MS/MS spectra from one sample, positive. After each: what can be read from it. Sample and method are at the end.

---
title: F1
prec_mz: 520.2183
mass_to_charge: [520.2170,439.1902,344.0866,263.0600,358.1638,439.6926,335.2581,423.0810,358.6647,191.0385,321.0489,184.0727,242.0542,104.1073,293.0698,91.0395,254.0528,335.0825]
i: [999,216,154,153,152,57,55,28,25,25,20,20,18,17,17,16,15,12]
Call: Fragments with one fitting formula: 104.1073 C5H14NO+, 91.0395 C3H7O3+. Formula: undetermined. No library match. It comes off at 7.0 min.

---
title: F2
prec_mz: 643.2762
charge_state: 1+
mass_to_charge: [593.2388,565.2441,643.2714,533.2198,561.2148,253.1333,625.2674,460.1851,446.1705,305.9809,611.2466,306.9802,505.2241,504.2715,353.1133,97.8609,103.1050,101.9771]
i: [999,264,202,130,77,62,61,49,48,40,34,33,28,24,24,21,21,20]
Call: Likely formula C35H38N4O8 ([M+H]+, ion C35H39N4O8+). It comes off at 7.8 min.

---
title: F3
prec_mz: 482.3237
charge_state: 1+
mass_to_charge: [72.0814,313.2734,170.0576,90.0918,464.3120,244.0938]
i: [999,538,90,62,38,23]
ann: ["C4H10N+",null,"C4H13NO4P+","C4H12NO+",null,null]
Call: [M+H]+ of C23H48NO7P; a weak lead is CCCCCCCCCCCCCCCC(=O)OCC(O)COP(=O)(O)OCCN(C)C or something close to it. Confidence 0.53. It comes off at 8.4 min.
Ranked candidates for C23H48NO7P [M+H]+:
  CCCCCCCCCCCCCCCC(=O)OCC(O)COP(=O)(O)OCCN(C)C (53%)
  CCCCCCCCCCCCCCCC(=O)OC(CO)COP(=O)(O)OCCN(C)C (in silico) (3%)
  not listed (44%)

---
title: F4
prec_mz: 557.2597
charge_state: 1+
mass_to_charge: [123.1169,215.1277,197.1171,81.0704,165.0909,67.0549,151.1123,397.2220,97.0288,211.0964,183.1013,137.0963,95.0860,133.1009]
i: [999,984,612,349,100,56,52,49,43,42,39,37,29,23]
ann: ["C9H15+","C11H19O4+","C11H17O3+","C6H9+","C10H13O2+","C5H7+","C10H15O+","C21H33O7+","C5H5O2+","C11H15O4+",null,null,null,null]
Call: Best ion formula, uncertain: C27H41O12+. Confidence 0.66. It comes off at 7.0 min.

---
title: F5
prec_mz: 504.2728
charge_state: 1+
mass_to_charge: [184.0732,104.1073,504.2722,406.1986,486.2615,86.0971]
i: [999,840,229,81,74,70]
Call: Fragments with one fitting formula: 104.1073 C5H14NO+, 86.0971 C5H12N+. Often a marker: 104.1073 (choline); isomers are possible. Formula: undetermined. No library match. It comes off at 7.0 min.

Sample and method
Organism or sample type: Valeriana officinalis
MS platform: Orbitrap Fusion
Sample: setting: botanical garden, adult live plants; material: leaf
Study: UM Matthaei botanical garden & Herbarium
Tags: Plant peptides
Repository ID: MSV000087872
